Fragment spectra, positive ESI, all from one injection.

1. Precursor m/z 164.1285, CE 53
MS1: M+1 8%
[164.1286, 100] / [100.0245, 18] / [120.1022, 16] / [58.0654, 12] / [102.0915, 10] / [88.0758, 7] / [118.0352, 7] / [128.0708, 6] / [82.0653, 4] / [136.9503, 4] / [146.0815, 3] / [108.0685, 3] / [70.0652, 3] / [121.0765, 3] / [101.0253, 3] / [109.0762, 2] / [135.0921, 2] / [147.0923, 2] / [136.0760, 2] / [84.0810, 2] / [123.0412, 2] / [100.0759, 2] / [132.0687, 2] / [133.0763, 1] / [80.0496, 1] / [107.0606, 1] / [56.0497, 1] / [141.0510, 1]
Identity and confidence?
Tentative composition C7H18NO3+. Observed at 21.5 min.

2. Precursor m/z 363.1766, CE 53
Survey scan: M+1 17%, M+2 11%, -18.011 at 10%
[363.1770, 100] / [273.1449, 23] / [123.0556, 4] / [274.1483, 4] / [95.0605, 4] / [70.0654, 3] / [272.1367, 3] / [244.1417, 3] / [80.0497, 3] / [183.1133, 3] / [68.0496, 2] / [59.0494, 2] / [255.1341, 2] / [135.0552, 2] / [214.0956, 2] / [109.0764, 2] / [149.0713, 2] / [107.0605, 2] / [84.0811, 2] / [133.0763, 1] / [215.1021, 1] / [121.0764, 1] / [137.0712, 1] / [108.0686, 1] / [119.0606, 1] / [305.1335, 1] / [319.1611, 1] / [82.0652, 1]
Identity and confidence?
Neutral losses: C6H12O6 to 183.1133. Candidate ion formulas, none certain: C15H27N2O8+, score 0.59. Top candidate: [M+H]+ of C15H26N2O8. Under C15H27N2O8+: assigned ions: 273.1449 C12H21N2O5+, 255.1341 C12H19N2O4+, 215.1021 C9H15N2O4+, 183.1133 C9H15N2O2+, 149.0713 C8H9N2O+, 137.0712 C7H9N2O+, 135.0552 C7H7N2O+, 133.0763 C8H9N2+, 123.0556 C6H7N2O+, 121.0764 C7H9N2+, 119.0606 C7H7N2+, 109.0764 C6H9N2+, 107.0605 C6H7N2+, 95.0605 C5H7N2+, 84.0811 C5H10N+, 82.0652 C5H8N+, 80.0497 C5H6N+, 70.0654 C4H8N+, 68.0496 C4H6N+, 59.0494 C3H7O+. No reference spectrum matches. Observed at 21.5 min.

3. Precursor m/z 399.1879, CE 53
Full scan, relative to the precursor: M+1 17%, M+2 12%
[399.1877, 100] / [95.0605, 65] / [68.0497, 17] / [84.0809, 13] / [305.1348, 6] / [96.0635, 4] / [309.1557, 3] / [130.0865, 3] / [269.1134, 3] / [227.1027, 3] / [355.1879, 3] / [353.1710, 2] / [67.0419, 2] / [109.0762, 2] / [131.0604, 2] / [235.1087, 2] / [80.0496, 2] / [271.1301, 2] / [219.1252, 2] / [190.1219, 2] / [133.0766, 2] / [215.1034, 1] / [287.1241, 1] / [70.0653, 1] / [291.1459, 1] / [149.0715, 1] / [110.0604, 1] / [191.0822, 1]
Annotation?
By mass alone: 95.0605 C5H7N2+, 84.0809 C5H10N+, 68.0497 C4H6N+. Often a marker: 84.0809 (lysine or pipecolate immonium); isomers are possible. Candidate ion formulas, none certain: C17H27N4O7+, score 0.49. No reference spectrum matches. Observed at 21.5 min.

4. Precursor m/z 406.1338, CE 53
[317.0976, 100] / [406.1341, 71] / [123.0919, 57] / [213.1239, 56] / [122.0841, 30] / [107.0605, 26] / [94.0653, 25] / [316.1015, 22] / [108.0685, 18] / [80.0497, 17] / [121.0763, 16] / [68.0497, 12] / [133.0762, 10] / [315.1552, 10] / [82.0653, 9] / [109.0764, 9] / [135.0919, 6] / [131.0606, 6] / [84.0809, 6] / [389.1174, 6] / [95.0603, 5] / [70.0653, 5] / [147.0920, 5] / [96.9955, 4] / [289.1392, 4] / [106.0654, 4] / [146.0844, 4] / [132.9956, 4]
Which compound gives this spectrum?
By mass alone: 135.0919 C8H11N2+, 133.0762 C8H9N2+, 131.0606 C8H7N2+, 123.0919 C7H11N2+, 121.0763 C7H9N2+, 109.0764 C6H9N2+, 107.0605 C6H7N2+, 95.0603 C5H7N2+, 94.0653 C6H8N+, 84.0809 C5H10N+, 82.0653 C5H8N+, 80.0497 C5H6N+, 68.0497 C4H6N+. No formula scored well. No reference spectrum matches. Observed at 21.5 min.

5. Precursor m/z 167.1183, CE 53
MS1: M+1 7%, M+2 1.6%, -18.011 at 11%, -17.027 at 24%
[72.0810, 100] "C4H10N+ (loss of C5H5NO)" / [96.9953, 16] / [148.0791, 8] / [73.0843, 5] / [96.0446, 4] "C5H6NO+ (loss of C4H9N)" / [149.0240, 4] / [67.0545, 3] / [84.9599, 3] / [100.0246, 2] / [148.0968, 2] / [102.0221, 2]
Identity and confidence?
C9H15N2O+; most likely C9H14N2O as [M+H]+. No structure assigned. Estimated probability 0.83. Observed at 21.6 min.

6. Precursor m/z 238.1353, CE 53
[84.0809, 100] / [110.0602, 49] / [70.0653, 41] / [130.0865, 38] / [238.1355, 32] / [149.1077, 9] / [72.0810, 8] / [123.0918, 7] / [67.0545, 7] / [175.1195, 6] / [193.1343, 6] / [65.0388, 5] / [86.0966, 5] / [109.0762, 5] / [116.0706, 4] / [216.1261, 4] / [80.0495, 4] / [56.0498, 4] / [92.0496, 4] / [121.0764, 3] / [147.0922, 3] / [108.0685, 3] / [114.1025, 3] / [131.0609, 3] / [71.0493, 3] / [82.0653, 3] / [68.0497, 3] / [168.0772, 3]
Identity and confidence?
By mass alone: 86.0966 C5H12N+, 84.0809 C5H10N+, 72.0810 C4H10N+, 70.0653 C4H8N+, 67.0545 C5H7+, 65.0388 C5H5+. Often a marker: 84.0809 (lysine or pipecolate immonium), 70.0653 (proline immonium); isomers are possible. No formula scored well. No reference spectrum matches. Observed at 21.6 min.

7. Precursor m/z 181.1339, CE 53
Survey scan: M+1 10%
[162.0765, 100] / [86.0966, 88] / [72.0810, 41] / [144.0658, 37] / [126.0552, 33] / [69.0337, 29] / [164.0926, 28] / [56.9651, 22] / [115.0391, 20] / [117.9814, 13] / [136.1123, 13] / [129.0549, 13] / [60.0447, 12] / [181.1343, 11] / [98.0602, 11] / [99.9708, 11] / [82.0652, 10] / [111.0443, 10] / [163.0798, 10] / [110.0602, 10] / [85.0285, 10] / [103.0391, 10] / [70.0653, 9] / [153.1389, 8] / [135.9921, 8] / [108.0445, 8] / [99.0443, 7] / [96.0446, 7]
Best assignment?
Tentative composition C10H17N2O+. This spectrum alone may not be enough to confirm it. Much of the strong signal is not assigned to this ion. Observed at 21.6 min.

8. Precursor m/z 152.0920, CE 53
[58.0654, 100] "C3H8N+ (loss of C2H6O4)" / [152.0921, 55] "C5H14NO4+ precursor" / [59.0732, 54] / [84.0809, 23] / [109.0762, 18] / [70.0653, 17] "C4H8N+ (loss of CH6O4)" / [134.0815, 14] "C5H12NO3+ (loss of H2O)" / [123.0919, 12] / [69.0337, 10] "C4H5O+ (loss of CH9NO3)" / [114.1279, 10] / [99.0441, 10] "C5H7O2+ (loss of 2 H2O + NH3)" / [60.0811, 10] "C3H10N+ (loss of C2H4O4)" / [98.0603, 8] "C5H8NO+ (loss of 3 H2O)" / [72.0809, 7] "C4H10N+ (loss of CH4O4)" / [74.0602, 6] "C3H8NO+ (loss of C2H6O3)" / [80.0496, 6] "C5H6N+ (loss of H8O4)" / [60.0447, 6] "C2H6NO+ (loss of C3H8O3)" / [68.0497, 5] "C4H6N+ (loss of CH8O4)" / [56.0498, 5] "C3H6N+ (loss of C2H8O4)" / [57.0338, 5] "C3H5O+ (loss of C2H9NO3)" / [116.0707, 5] "C5H10NO2+ (loss of 2 H2O)" / [61.0286, 4] "C2H5O2+ (loss of C3H9NO2)" / [108.0685, 4] / [67.0544, 4] / [117.0547, 4] / [134.0603, 4] / [82.0652, 3] / [129.1245, 3]
Annotation?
C5H14NO4+; most likely C5H13NO4 as [M+H]+. No structure assigned. Estimated probability 0.82. The spectrum may be mixed. Observed at 21.6 min.
Candidates for C5H13NO4 [M+H]+, with the chance of each: 1-amino-1-deoxy-d-arabinitol, NCC(O)C(O)C(O)CO: 26% | not listed: 74%

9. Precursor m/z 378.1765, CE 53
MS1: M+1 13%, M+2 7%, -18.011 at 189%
[378.1759, 100] "C16H28NO9+ precursor" / [124.0759, 10] "C7H10NO+" / [70.0653, 9] "C4H8N+" / [96.0809, 6] "C6H10N+" / [262.1289, 6] "C11H20NO6+ (loss of C5H8O3)" / [227.1396, 6] / [142.0867, 4] "C7H12NO2+" / [84.0809, 3] "C5H10N+" / [360.1656, 3] "C16H26NO8+ (loss of H2O)" / [80.0496, 2] "C5H6N+" / [96.0445, 2] "C5H6NO+" / [94.0653, 2] "C6H8N+" / [100.0757, 2] "C5H10NO+" / [68.0496, 2] "C4H6N+" / [82.0652, 2] "C5H8N+" / [198.1134, 1] "C10H16NO3+ (loss of C6H12O6)" / [228.1424, 1] / [135.0917, 1] / [108.0808, 1] "C7H10N+" / [79.0543, 1] "C6H7+" / [121.0759, 1] / [71.0490, 1] "C4H7O+" / [92.0433, 1] / [137.1072, 1] / [122.0837, 1] / [67.0542, 1] "C5H7+" / [120.0809, 1] "C8H10N+" / [72.0444, 1] "C3H6NO+"
Identity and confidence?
Tentative composition C16H28NO9+. Estimated probability 0.83. Observed at 21.6 min.

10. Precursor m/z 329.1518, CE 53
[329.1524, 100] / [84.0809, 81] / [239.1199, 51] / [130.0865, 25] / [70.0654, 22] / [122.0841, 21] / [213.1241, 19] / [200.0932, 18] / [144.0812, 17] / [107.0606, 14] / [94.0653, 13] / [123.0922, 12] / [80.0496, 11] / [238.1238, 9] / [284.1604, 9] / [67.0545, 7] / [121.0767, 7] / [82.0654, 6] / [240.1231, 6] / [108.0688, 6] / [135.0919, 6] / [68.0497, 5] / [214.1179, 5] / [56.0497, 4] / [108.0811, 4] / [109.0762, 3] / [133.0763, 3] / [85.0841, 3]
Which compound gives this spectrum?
By mass alone: 144.0812 C10H10N+, 135.0919 C8H11N2+, 130.0865 C6H12NO2+, 123.0922 C7H11N2+, 121.0767 C7H9N2+, 108.0811 C7H10N+, 107.0606 C6H7N2+, 94.0653 C6H8N+, 84.0809 C5H10N+, 82.0654 C5H8N+, 80.0496 C5H6N+, 70.0654 C4H8N+, 68.0497 C4H6N+, 67.0545 C5H7+, 56.0497 C3H6N+. Often a marker: 84.0809 (lysine or pipecolate immonium), 70.0654 (proline immonium); isomers are possible. No formula scored well. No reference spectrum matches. The spectrum may be mixed. Observed at 21.6 min.

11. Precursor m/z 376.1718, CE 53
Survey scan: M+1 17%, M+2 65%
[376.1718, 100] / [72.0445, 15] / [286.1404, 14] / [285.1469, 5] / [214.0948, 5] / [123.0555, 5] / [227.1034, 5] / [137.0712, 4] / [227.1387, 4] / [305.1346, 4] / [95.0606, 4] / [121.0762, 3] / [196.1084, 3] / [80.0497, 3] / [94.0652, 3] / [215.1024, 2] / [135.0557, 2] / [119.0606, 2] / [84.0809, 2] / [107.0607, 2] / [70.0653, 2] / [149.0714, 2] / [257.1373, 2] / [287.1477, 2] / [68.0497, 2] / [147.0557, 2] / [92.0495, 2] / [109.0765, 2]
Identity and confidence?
Neutral losses: C6H12O6 to 196.1084. By mass alone: 137.0712 C7H9N2O+, 123.0555 C6H7N2O+, 121.0762 C7H9N2+, 119.0606 C7H7N2+, 109.0765 C6H9N2+, 107.0607 C6H7N2+, 95.0606 C5H7N2+, 94.0652 C6H8N+, 92.0495 C6H6N+, 84.0809 C5H10N+, 80.0497 C5H6N+, 72.0445 C3H6NO+, 70.0653 C4H8N+, 68.0497 C4H6N+. Often a marker: 84.0809 (lysine or pipecolate immonium); isomers are possible. No formula scored well. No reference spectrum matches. Observed at 21.7 min.

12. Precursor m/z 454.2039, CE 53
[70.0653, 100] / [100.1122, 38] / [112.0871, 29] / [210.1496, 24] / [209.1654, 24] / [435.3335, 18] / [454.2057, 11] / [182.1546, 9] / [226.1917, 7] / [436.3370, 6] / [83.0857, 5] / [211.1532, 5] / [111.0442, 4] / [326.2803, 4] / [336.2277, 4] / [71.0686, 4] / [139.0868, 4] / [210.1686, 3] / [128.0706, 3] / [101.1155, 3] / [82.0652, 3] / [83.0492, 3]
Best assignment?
Candidate ion formulas, none certain: C17H32N3O11+, score 0.81. Top candidate: [M+H]+ of C17H31N3O11. Under C17H32N3O11+: assigned ions: 226.1917 C12H24N3O+, 210.1496 C12H20NO2+, 209.1654 C12H21N2O+, 182.1546 C11H20NO+, 112.0871 C5H10N3+, 111.0442 C6H7O2+, 100.1122 C6H14N+, 83.0857 C6H11+, 70.0653 C4H8N+. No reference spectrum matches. The spectrum may be mixed. Observed at 21.7 min.

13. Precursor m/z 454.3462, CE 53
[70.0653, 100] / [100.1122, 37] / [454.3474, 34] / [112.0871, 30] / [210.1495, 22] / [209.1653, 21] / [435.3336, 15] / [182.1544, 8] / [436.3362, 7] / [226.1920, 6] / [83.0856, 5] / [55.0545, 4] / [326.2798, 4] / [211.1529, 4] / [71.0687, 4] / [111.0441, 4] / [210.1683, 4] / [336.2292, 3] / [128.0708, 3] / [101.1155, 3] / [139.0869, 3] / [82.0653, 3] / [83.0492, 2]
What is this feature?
Tentative composition C24H45N4O4+. What was isolated is the M+1 isotope of that ion. Estimated probability 0.76. The spectrum may be mixed. Observed at 21.7 min.

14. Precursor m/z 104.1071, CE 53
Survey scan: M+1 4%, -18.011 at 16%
[104.1071, 100] "C5H14NO+ precursor" / [60.0810, 22] "C3H10N+ (loss of C2H4O)" / [86.0602, 13] / [58.0654, 8] "C3H8N+ (loss of C2H6O)" / [86.0965, 2] "C5H12N+ (loss of H2O)" / [57.0337, 1] "C3H5O+ (loss of C2H9N)" / [59.0731, 1] / [87.0441, 1] / [61.0844, 1] / [69.0700, 1] "C5H9+ (loss of H2O + NH3)" / [58.0290, 1] / [73.0650, 1] / [87.0555, 1] / [60.9579, 1] / [87.0631, 1] / [92.0410, 1] / [69.0336, 1] / [68.0495, 1] / [60.0447, 1]
What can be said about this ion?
Tentatively Choline, C[N+](C)(C)CCO or a related isomer (C5H14NO, [M]+). Likely class: Organonitrogen compounds. Estimated probability 0.65. Observed at 21.7 min.
Candidates for C5H14NO [M]+, with the chance of each: Choline, C[N+](C)(C)CCO: 45% | not listed: 55%

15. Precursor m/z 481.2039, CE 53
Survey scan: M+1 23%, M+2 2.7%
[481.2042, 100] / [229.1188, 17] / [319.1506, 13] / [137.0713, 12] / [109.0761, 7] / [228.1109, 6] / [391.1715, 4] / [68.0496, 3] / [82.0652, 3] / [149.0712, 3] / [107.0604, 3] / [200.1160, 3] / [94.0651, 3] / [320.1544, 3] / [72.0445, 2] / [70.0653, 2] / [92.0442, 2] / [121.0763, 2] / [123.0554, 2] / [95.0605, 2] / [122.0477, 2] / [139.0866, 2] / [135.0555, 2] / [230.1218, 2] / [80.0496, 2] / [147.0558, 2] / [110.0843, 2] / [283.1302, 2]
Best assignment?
Neutral losses: C6H10O5 to 319.1506. Candidate ion formulas, none certain: C19H33N2O12+, score 0.89. Top candidate: [M+H]+ of C19H32N2O12. Under C19H33N2O12+: main product ions: 391.1715 C16H27N2O9+, 319.1506 C13H23N2O7+, 283.1302 C13H19N2O5+, 229.1188 C10H17N2O4+, 149.0712 C8H9N2O+, 147.0558 C8H7N2O+, 139.0866 C7H11N2O+, 137.0713 C7H9N2O+, 135.0555 C7H7N2O+, 123.0554 C6H7N2O+, 121.0763 C7H9N2+, 109.0761 C6H9N2+, 107.0604 C6H7N2+, 95.0605 C5H7N2+, 94.0651 C6H8N+, 82.0652 C5H8N+, 80.0496 C5H6N+, 72.0445 C3H6NO+, 70.0653 C4H8N+, 68.0496 C4H6N+. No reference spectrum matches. Observed at 21.8 min.

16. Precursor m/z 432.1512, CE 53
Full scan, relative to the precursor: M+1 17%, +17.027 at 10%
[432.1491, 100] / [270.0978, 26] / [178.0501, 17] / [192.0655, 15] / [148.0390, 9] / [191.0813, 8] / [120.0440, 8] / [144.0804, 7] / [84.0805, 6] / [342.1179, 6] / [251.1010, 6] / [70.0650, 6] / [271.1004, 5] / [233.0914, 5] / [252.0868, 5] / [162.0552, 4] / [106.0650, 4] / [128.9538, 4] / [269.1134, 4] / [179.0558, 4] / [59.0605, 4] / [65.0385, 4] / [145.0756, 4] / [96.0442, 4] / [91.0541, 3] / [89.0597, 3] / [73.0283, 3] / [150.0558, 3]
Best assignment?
Neutral losses: C6H10O5 to 270.0978, C6H12O6 to 252.0868. By mass alone: 144.0804 C10H10N+, 106.0650 C7H8N+, 96.0442 C5H6NO+, 91.0541 C7H7+, 89.0597 C4H9O2+, 84.0805 C5H10N+, 73.0283 C3H5O2+, 70.0650 C4H8N+, 65.0385 C5H5+, 59.0605 C2H7N2+. Often a marker: 84.0805 (lysine or pipecolate immonium), 70.0650 (proline immonium); isomers are possible. No formula scored well. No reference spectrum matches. Observed at 21.8 min.

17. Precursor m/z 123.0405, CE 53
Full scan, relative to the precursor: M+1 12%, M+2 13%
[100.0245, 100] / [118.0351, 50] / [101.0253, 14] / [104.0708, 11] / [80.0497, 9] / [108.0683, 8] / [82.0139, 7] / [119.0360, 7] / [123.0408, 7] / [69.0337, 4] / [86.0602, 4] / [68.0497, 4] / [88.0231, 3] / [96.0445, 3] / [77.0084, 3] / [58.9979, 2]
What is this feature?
Reads as magnesium adduct ion (MgC4H7N2O+). Estimated probability 0.89. Observed at 21.8 min.

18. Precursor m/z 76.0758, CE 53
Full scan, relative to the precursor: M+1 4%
[58.0654, 100] "C3H8N+ (loss of H2O)" / [76.0758, 10] "C3H10NO+ precursor" / [59.0688, 4] / [53.0025, 4] / [59.0495, 3]
What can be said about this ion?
C3H10NO+; most likely C3H9NO as [M+H]+. No structure assigned. Estimated probability 0.98. Observed at 21.8 min.
Candidates for C3H9NO [M+H]+, with the chance of each: 1-Amino-2-propanol, CC(O)CN: 39% | 3-Amino-1-propanol, NCCCO: 10% | Alaninol, CC(N)CO: 5% | not listed: 46%

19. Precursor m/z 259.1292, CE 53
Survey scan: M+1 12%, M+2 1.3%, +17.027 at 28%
[259.1292, 100] "C11H19N2O5+ precursor" / [169.0976, 37] "C8H13N2O2+ (loss of C3H6O3)" / [114.0664, 10] / [137.0712, 10] "C7H9N2O+ (loss of C4H10O4)" / [123.0556, 9] "C6H7N2O+ (loss of C5H12O4)" / [224.1287, 7] / [168.0899, 6] "C8H12N2O2+•" / [135.0556, 5] "C7H7N2O+ (loss of C4H12O4)" / [70.0653, 5] "C4H8N+ (loss of C7H11NO5)" / [124.0637, 5] "C6H8N2O+•" / [109.0764, 4] "C6H9N2+ (loss of C5H10O5)" / [242.1389, 4] / [95.0604, 4] "C5H7N2+ (loss of C6H12O5)" / [68.0497, 3] "C4H6N+ (loss of C7H13NO5)" / [170.1012, 3] / [80.0497, 3] "C5H6N+ (loss of C6H13NO5)" / [107.0606, 2] "C6H7N2+ (loss of C5H12O5)" / [111.0556, 2] "C5H7N2O+ (loss of C6H12O4)" / [229.1189, 2] "C10H17N2O4+ (loss of CH2O)" / [154.0742, 2] / [82.0653, 2] "C5H8N+ (loss of C6H11NO5)" / [130.9331, 2] / [141.1027, 2] "C7H13N2O+ (loss of C4H6O4)" / [123.0923, 1] / [223.1078, 1] / [108.0685, 1] / [96.0685, 1] / [199.1083, 1]
Best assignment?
C11H19N2O5+; most likely C11H18N2O5 as [M+H]+. No structure assigned. Estimated probability 0.73. Observed at 21.8 min.

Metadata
Species named by the depositors: Mus musculus
Acquired on: Thermo Q Exactive Orbitrap
Study design: Germ-free NOD mice were colonized with stool microbiota from human trial participants who did or did not respond to short-chain fatty acid biotherapy. Stool metabolomes of the pups were compared between mice receiving responder and non-responder microbiota.
Run details: material: Feces; chromatography: HILIC; Merck SeQuant ZIC-pHILIC (150 x 2.1mm,5um)
Title: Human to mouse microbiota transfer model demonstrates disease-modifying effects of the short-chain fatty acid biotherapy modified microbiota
